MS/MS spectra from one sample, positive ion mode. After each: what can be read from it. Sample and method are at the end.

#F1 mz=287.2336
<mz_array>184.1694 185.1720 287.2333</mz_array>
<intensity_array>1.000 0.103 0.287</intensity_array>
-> Likely formula C15H30N2O3 ([M+H]+, ion C15H31N2O3+). tR 3.2 min.
Fragment ions: 184.1694: C11H22NO+; 287.2333: C15H31N2O3+ (precursor)
Ranked candidates for C15H30N2O3 [M+H]+: carboxymethyl-dimethyl-[3-(octanoylamino)propyl]azanium, CCCCCCCC(=O)NCCC[N+](C)(C)CC(=O)[O-], p=0.46; something else, p=0.54

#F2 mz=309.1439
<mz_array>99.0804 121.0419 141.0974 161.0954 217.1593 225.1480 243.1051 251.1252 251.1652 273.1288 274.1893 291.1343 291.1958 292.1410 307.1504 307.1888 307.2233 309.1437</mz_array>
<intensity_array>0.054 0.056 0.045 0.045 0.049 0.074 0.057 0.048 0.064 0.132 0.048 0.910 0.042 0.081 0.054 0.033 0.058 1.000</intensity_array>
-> Ranked ion formulas (unconfirmed): C15H21N2O5+ (score 0.55, explains 40%). The first would be C15H20N2O5 as [M+H]+. Under C15H21N2O5+: main product ions: 291.1343 C15H19N2O4+, 225.1480 C13H21O3+, 161.0954 C11H13O+, 99.0804 C6H11O+. Precursor loses H2O to 291.1343. tR 3.2 min.

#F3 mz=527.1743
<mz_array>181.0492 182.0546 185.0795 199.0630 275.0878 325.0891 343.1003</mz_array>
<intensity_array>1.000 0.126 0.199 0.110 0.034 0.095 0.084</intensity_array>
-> [M+H]+ of C24H30O13; a weak lead is COc1cc(C(=O)OCC2OC(Oc3cc(OC)c(OC)c(OC)c3)C(O)C(O)C2O)cc(OC)c1O or something close to it. Likely class: Tannins. tR 3.2 min.
Fragment ions: 181.0492: C9H9O4+; 185.0795: C9H13O4+; 325.0891: C15H17O8+; 343.1003: C15H19O9+
Ranked candidates for C24H30O13 [M+H]+: COc1cc(C(=O)OCC2OC(Oc3cc(OC)c(OC)c(OC)c3)C(O)C(O)C2O)cc(OC)c1O, p=0.12; COc1cc(OC)c(OC2OC(COC(=O)c3cc(OC)c(O)c(OC)c3)C(O)C(O)C2O)c(OC)c1 (in silico), p=0.04; something else, p=0.84

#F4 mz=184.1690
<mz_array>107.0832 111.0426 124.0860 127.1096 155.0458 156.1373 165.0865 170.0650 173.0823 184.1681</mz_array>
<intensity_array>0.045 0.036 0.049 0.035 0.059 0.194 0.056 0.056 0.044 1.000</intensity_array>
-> Likely formula C11H21NO ([M+H]+, ion C11H22NO+). tR 3.2 min.

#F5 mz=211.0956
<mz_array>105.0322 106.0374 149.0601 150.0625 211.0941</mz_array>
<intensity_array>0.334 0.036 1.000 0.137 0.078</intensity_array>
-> [M+H]+ of C11H14O4, probably 2-(2-Hydroxyethoxy)ethyl benzoate, O=C(OCCOCCO)c1ccccc1. Likely class: Benzene and substituted derivatives. This scan alone may not settle the call. tR 3.3 min.
Fragment ions: 105.0322: C7H5O+ benzoyl; 149.0601: C9H9O2+ (piece *CCOC(=O)c1ccccc1); 211.0941: C11H15O4+ (precursor)
Ranked candidates for C11H14O4 [M+H]+: 2-(2-Hydroxyethoxy)ethyl benzoate, O=C(OCCOCCO)c1ccccc1, p=0.74; something else, p=0.26

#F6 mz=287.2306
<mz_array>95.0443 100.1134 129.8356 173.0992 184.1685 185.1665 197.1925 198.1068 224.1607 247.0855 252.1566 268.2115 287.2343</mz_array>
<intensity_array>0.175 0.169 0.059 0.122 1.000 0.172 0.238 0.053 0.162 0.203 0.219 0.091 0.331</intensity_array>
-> Composition C15H31N2O3+; not identified further. This scan alone may not settle the call. tR 3.3 min.

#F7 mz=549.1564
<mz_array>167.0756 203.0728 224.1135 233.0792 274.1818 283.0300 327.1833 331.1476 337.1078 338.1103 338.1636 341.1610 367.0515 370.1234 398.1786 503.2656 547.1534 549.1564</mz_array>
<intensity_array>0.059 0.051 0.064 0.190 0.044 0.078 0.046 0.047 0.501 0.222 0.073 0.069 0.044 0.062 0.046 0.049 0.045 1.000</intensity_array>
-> Ion formula probably C24H30NaO13+. This scan alone may not settle the call. tR 3.3 min.
Fragment ions: 283.0300: C8H11O11+; 337.1078: C11H22NaO10+; 341.1610: C17H25O7+; 367.0515: C12H15O13+

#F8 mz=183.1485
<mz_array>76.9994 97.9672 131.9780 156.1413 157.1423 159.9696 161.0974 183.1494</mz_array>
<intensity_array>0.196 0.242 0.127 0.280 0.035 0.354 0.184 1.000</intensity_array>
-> Composition C10H19N2O+; not identified further. This scan alone may not settle the call. Much of the strong signal is not assigned to this ion. tR 3.3 min.

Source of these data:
Source: Homo sapiens
Mass spectrometer: maXis
Study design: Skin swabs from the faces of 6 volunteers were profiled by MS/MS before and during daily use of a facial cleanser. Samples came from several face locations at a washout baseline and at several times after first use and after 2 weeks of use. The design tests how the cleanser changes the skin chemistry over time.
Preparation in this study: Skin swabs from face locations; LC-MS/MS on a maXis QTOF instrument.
Treatment: Colgate facial cleanser
Time: day 14, 24 hours after use
Material: facial skin swab
Study: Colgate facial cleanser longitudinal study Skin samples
